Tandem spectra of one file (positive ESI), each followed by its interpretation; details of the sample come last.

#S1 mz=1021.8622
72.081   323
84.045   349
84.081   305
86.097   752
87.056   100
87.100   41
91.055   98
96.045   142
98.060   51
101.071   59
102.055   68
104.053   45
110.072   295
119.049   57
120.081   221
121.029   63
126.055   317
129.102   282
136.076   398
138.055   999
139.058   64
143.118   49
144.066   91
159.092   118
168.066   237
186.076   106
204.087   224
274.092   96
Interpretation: Fragments with one fitting formula: 168.066 C8H10NO3+, 159.092 C10H11N2+, 144.066 C6H10NO3+, 138.055 C7H8NO2+, 136.076 C8H10NO+, 126.055 C6H8NO2+, 120.081 C8H10N+, 110.072 C5H8N3+, 102.055 C4H8NO2+, 101.071 C4H9N2O+, 98.060 C5H8NO+, 96.045 C5H6NO+, 91.055 C7H7+, 87.056 C3H7N2O+, 86.097 C5H12N+. Formula: undetermined. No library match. Elutes at 28.8 min.

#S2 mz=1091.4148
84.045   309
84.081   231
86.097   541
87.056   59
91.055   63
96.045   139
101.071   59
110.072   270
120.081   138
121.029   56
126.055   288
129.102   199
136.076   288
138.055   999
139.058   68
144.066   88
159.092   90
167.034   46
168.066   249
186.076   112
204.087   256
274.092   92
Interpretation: Fragments with one fitting formula: 168.066 C8H10NO3+, 159.092 C10H11N2+, 144.066 C6H10NO3+, 138.055 C7H8NO2+, 136.076 C8H10NO+, 126.055 C6H8NO2+, 120.081 C8H10N+, 110.072 C5H8N3+, 101.071 C4H9N2O+, 96.045 C5H6NO+, 91.055 C7H7+, 87.056 C3H7N2O+, 86.097 C5H12N+. Formula: undetermined. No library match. Elutes at 28.9 min.

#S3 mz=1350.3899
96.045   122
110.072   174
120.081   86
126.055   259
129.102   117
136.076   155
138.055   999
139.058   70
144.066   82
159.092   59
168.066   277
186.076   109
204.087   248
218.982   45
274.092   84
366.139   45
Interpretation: Fragments with one fitting formula: 168.066 C8H10NO3+, 159.092 C10H11N2+, 144.066 C6H10NO3+, 138.055 C7H8NO2+, 136.076 C8H10NO+, 126.055 C6H8NO2+, 120.081 C8H10N+, 110.072 C5H8N3+, 96.045 C5H6NO+. Formula: undetermined. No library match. Elutes at 29.0 min.

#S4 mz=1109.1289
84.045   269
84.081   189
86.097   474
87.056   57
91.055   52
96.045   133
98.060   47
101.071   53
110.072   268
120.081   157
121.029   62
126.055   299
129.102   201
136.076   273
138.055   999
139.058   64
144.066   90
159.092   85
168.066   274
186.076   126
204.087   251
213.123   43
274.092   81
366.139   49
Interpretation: Fragments with one fitting formula: 168.066 C8H10NO3+, 159.092 C10H11N2+, 144.066 C6H10NO3+, 138.055 C7H8NO2+, 136.076 C8H10NO+, 126.055 C6H8NO2+, 120.081 C8H10N+, 110.072 C5H8N3+, 101.071 C4H9N2O+, 96.045 C5H6NO+, 91.055 C7H7+, 87.056 C3H7N2O+, 86.097 C5H12N+, 84.045 C4H6NO+. Formula: undetermined. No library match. Elutes at 29.1 min.

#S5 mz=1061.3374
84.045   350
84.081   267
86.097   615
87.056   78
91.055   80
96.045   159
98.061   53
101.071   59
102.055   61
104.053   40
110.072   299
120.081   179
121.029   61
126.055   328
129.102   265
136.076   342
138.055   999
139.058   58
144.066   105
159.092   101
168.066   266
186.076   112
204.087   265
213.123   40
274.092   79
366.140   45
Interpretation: Fragments with one fitting formula: 168.066 C8H10NO3+, 159.092 C10H11N2+, 144.066 C6H10NO3+, 138.055 C7H8NO2+, 136.076 C8H10NO+, 126.055 C6H8NO2+, 120.081 C8H10N+, 110.072 C5H8N3+, 102.055 C4H8NO2+, 101.071 C4H9N2O+, 98.061 C5H8NO+, 96.045 C5H6NO+. Formula: undetermined. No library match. Elutes at 29.2 min.

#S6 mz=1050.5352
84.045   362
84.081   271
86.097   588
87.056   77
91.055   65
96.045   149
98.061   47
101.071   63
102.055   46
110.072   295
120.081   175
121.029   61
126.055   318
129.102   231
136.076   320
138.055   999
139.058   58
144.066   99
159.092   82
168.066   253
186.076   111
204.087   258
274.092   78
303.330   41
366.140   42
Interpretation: Fragments with one fitting formula: 168.066 C8H10NO3+, 159.092 C10H11N2+, 144.066 C6H10NO3+, 138.055 C7H8NO2+, 136.076 C8H10NO+, 126.055 C6H8NO2+, 120.081 C8H10N+, 110.072 C5H8N3+, 101.071 C4H9N2O+, 96.045 C5H6NO+, 91.055 C7H7+. Formula: undetermined. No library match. Elutes at 29.5 min.

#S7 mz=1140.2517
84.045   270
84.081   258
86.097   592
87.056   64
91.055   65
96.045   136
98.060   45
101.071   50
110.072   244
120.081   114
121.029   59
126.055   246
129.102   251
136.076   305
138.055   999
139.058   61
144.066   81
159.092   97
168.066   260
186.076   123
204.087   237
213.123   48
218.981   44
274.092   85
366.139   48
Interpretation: Fragments with one fitting formula: 168.066 C8H10NO3+, 159.092 C10H11N2+, 144.066 C6H10NO3+, 138.055 C7H8NO2+, 136.076 C8H10NO+, 126.055 C6H8NO2+, 120.081 C8H10N+, 110.072 C5H8N3+, 101.071 C4H9N2O+, 96.045 C5H6NO+, 91.055 C7H7+, 87.056 C3H7N2O+, 86.097 C5H12N+. Formula: undetermined. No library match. Elutes at 29.5 min.

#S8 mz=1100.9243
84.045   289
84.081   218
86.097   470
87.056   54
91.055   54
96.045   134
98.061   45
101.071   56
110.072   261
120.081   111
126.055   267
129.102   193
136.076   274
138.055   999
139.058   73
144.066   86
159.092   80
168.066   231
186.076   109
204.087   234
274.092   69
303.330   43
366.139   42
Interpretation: Fragments with one fitting formula: 168.066 C8H10NO3+, 159.092 C10H11N2+, 144.066 C6H10NO3+, 138.055 C7H8NO2+, 136.076 C8H10NO+, 126.055 C6H8NO2+, 120.081 C8H10N+, 110.072 C5H8N3+, 101.071 C4H9N2O+, 96.045 C5H6NO+, 91.055 C7H7+. Formula: undetermined. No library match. Elutes at 29.6 min.

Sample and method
Sample origin: Vipera
Acquired on: Q Exactive HF
Preparation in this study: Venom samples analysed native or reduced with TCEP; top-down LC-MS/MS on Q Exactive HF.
Treatment: reduced with TCEP
Material: venom
Study: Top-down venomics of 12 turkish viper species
